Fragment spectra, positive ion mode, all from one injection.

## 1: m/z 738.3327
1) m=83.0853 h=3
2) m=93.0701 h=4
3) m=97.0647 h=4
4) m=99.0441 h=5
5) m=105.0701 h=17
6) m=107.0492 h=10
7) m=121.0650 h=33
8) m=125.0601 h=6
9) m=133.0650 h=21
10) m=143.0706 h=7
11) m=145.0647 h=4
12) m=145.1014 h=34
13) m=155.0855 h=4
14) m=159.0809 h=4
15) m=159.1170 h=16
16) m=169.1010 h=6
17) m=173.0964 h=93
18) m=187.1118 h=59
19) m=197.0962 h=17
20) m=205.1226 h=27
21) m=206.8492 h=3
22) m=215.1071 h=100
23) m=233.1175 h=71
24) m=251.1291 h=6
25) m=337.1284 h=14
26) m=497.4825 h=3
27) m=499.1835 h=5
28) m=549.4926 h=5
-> Small ions: 169.1010 C13H13+, 159.1170 C12H15+, 145.1014 C11H13+, 143.0706 C7H11O3+, 125.0601 C7H9O2+, 121.0650 C8H9O+, 107.0492 C7H7O+, 105.0701 C8H9+. Formula candidates: C36H52NO15+ 0.16; C29H57NO18P+ 0.10. It comes off at 225 s.

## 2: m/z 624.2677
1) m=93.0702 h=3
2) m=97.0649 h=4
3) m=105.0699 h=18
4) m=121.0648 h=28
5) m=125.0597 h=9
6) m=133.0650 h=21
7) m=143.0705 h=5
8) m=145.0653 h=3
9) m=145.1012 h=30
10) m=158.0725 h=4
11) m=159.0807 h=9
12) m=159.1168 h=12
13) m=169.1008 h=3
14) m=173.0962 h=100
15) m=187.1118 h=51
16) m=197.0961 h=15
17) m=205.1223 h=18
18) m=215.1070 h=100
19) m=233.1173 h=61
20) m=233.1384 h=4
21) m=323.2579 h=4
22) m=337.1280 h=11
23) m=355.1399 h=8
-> Small ions: 159.1168 C12H15+, 145.1012 C11H13+, 125.0597 C7H9O2+, 121.0648 C8H9O+, 105.0699 C8H9+. Formula candidates: C30H42NO13+ 0.21. It comes off at 227 s.

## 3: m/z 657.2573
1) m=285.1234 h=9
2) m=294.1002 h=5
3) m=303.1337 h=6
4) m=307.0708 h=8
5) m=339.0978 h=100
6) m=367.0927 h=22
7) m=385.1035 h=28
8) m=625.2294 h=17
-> Best ion formula, uncertain: C35H37N4O9+. (p = 0.77). It comes off at 228 s.
Peak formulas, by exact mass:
  625.2294: C34H33N4O8+
  385.1035: C19H17N2O7+
  367.0927: C19H15N2O6+
  339.0978: C18H15N2O5+
  307.0708: C17H11N2O4+
  303.1337: C16H19N2O4+
  285.1234: C16H17N2O3+

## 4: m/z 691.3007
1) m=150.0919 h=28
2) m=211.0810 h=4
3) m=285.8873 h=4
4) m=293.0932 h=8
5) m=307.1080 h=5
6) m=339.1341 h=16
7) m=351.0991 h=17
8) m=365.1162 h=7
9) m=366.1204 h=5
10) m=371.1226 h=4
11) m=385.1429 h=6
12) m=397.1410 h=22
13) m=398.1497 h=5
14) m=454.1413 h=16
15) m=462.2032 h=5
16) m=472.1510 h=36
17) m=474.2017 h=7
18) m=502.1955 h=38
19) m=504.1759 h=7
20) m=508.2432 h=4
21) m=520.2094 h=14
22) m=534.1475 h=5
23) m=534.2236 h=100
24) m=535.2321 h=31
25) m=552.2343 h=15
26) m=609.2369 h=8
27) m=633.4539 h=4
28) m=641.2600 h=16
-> Best ion formula, uncertain: C36H43N4O10+. (p = 0.59). It comes off at 230 s.
Peak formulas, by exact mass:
  641.2600: C35H37N4O8+
  552.2343: C29H34N3O8+
  535.2321: C31H35O8+
  534.2236: C29H32N3O7+
  520.2094: C28H30N3O7+
  504.1759: C27H26N3O7+
  502.1955: C25H30N2O9+•
  474.2017: C27H28N3O5+
  472.1510: C26H22N3O6+
  462.2032: C26H28N3O5+
  398.1497: C24H20N3O3+
  397.1410: C21H21N2O6+
  385.1429: C25H21O4+
  351.0991: C19H15N2O5+
  339.1341: C19H19N2O4+
  307.1080: C18H15N2O3+
  150.0919: C9H12NO+

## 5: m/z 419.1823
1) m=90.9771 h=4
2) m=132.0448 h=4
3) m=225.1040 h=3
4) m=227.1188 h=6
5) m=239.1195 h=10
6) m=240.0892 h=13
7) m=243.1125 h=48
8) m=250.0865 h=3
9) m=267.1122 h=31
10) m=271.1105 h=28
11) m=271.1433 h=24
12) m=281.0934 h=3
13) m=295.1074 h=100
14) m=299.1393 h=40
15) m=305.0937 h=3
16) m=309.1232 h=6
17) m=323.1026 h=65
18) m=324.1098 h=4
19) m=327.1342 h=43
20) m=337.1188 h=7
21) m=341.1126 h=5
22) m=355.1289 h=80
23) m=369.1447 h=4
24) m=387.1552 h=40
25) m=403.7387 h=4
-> Mass differences fit CH4O to 387.1552, C6H12O6 to 239.1195. It comes off at 246 s.

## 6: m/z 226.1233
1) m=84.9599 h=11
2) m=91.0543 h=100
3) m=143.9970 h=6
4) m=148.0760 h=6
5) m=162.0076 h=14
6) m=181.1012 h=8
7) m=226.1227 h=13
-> Best ion formula, uncertain: C15H16NO+. (p = 0.82). It comes off at 264 s.
Peak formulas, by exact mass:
  226.1227: precursor
  181.1012: C14H13+
  148.0760: C9H10NO+
  91.0543: C7H7+

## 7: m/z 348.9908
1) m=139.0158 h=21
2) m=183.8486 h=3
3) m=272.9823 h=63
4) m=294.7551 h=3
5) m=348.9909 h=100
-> Tentatively Tris(1-chloro-2-propyl)phosphate, CC(CCl)OP(=O)(OC(C)CCl)OC(C)CCl or a related isomer (C9H18Cl3O4P, [M+Na]+). (p = 0.51). It comes off at 275 s.
Chance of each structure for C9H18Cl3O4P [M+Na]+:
  Tris(1-chloro-2-propyl)phosphate, CC(CCl)OP(=O)(OC(C)CCl)OC(C)CCl (23%)
  Tris(3-chloropropyl) phosphate, O=P(OCCCCl)(OCCCCl)OCCCCl (8%)
  Tris(2-chloropropyl) phosphate, CC(Cl)COP(=O)(OCC(C)Cl)OCC(C)Cl (5%)
  other (64%)

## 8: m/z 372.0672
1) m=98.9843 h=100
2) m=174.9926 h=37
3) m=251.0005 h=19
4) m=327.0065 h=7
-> Formula candidates: C9H20NNaO11P+ 0.29. It comes off at 276 s.

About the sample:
Source: Cucumis melo (melon)
Mass spectrometer: Q Exactive
Sample: time: 5 days; treatment: co-inoculation Pseudomonas chlororaphis 1606 + Bacillus subtilis triple mutant; material: leaves
Title: bacterized leaves
